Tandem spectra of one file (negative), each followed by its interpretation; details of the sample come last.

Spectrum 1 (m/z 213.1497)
57.9173:1 59.0132:32[C2H3O2- (loss of C10H18O)] 61.9877:2 84.0389:1 97.0658:2[C6H9O- (loss of C6H12O2)] 99.0086:10[C4H3O3- (loss of C8H18)] 109.0621:2 113.0973:2[C7H13O- (loss of C5H8O2)] 115.0399:4[C5H7O3- (loss of C7H14)] 120.8989:8 151.1489:6[C11H19- (loss of CH2O3)] 151.1728:1 154.1819:1 169.1232:2[C10H17O2- (loss of C2H4O)] 169.1597:9[C11H21O- (loss of CO2)] 184.9030:2 195.1391:3[C12H19O2- (loss of H2O)] 213.1497:100[precursor]
Annotation: Likely formula C12H22O3 ([M-H]-, ion C12H21O3-). (p = 0.88).

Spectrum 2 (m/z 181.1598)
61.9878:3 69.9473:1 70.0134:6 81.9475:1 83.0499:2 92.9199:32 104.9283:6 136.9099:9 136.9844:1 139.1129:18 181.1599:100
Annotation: Likely formula C12H22O ([M-H]-, ion C12H21O-).

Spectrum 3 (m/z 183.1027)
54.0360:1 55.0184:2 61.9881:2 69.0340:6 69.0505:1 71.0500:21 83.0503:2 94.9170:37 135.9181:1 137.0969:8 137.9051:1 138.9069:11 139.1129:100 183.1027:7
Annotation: Neutral losses: CO2 to 139.1129. No formula scored well. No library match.
